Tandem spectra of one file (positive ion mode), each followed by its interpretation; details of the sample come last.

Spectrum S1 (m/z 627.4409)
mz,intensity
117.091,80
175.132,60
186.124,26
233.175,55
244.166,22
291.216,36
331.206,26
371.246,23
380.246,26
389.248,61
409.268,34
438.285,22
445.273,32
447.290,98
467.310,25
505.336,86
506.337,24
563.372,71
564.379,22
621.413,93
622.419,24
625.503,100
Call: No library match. No formula scored well. By mass alone: 117.091 C6H13O2+. Retention time: 683 s.

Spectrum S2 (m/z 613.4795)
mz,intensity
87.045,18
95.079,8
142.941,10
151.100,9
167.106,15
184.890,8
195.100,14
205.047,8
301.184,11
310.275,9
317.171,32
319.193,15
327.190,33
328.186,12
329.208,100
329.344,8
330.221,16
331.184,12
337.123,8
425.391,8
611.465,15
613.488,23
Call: Best ion formula, uncertain: C39H65O5+. A better scan would help confirm this. Much of the strong signal is not assigned to this ion. Retention time: 684 s.

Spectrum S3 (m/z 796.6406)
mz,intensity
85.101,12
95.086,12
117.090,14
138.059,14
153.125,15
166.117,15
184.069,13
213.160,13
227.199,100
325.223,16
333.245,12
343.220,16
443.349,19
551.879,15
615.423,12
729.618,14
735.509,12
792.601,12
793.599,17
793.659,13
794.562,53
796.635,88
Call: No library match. No formula scored well. By mass alone: 95.086 C7H11+, 85.101 C6H13+. Retention time: 683 s.

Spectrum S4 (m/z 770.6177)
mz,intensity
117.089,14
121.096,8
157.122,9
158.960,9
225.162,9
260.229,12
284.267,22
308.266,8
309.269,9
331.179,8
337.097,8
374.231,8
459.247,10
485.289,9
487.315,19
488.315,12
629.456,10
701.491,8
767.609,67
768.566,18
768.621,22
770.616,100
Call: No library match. No formula scored well. By mass alone: 121.096 C4H13N2O2+. Retention time: 672 s.

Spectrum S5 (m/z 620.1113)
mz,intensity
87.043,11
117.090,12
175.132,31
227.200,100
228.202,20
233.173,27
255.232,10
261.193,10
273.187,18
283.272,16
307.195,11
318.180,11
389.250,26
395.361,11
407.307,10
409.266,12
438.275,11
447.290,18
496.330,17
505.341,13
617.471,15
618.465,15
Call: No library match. No formula scored well. Retention time: 682 s.

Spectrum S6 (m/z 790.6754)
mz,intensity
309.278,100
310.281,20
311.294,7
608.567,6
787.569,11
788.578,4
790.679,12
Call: C45H92NO9+; most likely C45H88O9 as [M+NH4]+. No structure assigned. Retention time: 680 s.
Possible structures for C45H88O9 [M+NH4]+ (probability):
- CCCCCCCCC=CCCCCCCCC(=O)OCCOCCOCCOCCOCCOCCOCCOCCCCCCCCCCCCC (in silico) 20%
- none of these 80%
Peak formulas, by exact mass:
- 309.278 = C20H37O2+
- 311.294 = C20H39O2+
- 790.679 = C45H92NO9+ (precursor)

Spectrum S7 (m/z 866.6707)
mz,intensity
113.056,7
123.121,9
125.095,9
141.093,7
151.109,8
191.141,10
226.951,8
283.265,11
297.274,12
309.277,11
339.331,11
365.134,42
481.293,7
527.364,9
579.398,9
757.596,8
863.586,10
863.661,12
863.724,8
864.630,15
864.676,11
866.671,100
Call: Best ion formula, uncertain: C48H93NNaO10+. This ion alone may not settle the call. Retention time: 689 s.

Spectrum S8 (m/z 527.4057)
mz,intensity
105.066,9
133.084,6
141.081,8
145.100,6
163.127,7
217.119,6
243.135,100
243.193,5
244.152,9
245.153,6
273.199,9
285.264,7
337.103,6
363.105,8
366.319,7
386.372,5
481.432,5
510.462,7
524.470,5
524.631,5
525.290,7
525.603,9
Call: Best ion formula, uncertain: C29H55N2O6+. A better scan would help confirm this. Retention time: 685 s.

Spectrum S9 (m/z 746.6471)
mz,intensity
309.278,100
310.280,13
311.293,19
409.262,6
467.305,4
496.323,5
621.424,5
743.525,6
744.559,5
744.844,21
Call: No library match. Ranked ion formulas (unconfirmed): C43H88NO8+, score 0.26. Retention time: 686 s.

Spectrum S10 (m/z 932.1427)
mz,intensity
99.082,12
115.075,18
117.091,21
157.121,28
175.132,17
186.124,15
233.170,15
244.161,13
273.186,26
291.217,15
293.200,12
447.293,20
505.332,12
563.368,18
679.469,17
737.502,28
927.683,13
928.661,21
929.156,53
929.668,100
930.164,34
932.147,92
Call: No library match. No formula scored well. By mass alone: 117.091 C6H13O2+, 115.075 C6H11O2+. Retention time: 675 s.

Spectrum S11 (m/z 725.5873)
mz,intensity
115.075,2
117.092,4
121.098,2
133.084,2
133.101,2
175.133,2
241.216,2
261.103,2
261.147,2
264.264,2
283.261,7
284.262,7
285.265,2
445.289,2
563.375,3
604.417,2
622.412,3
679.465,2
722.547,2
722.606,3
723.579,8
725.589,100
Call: Best ion formula, uncertain: C41H82NaO8+. This ion alone may not settle the call. Retention time: 687 s.

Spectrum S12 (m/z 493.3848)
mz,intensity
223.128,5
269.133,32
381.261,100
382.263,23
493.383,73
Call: C28H54NaO5+; most likely C28H54O5 as [M+Na]+. No structure assigned. A better scan would help confirm this. Retention time: 673 s.
Peak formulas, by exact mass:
- 381.261 = C20H38NaO5+
- 493.383 = C28H54NaO5+ (precursor)

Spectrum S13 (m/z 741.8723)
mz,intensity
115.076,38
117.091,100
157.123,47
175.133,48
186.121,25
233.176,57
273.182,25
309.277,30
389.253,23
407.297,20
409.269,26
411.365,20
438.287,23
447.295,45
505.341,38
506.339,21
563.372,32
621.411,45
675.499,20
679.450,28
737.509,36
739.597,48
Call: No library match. No formula scored well. By mass alone: 157.123 C9H17O2+, 117.091 C6H13O2+. Retention time: 690 s.

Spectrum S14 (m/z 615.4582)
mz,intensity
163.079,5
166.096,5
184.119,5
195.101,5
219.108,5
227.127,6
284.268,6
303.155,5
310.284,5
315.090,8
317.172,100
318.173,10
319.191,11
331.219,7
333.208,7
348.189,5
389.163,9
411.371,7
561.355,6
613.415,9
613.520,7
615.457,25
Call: Best ion formula, uncertain: C36H64NaO6+. A better scan would help confirm this. Retention time: 677 s.
Peak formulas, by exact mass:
- 195.101 = C11H15O3+
- 227.127 = C12H19O4+
- 303.155 = C16H24NaO4+
- 615.457 = C36H64NaO6+ (precursor)

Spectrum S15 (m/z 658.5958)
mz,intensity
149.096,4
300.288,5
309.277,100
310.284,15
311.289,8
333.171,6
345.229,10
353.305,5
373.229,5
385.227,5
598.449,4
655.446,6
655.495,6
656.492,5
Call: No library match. Ranked ion formulas (unconfirmed): C39H80NO6+, score 0.72. If right, neutral C39H76O6, [M+NH4]+. Under C39H80NO6+: assigned ions: 353.305 C22H41O3+, 309.277 C20H37O2+, 300.288 C18H38NO2+, 149.096 C10H13O+. Retention time: 682 s.

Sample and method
Species: Homo sapiens
Instrument: maXis
Study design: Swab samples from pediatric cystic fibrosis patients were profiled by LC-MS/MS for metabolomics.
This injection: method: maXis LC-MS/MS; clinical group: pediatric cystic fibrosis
Project: Pediatric CF samples
MassIVE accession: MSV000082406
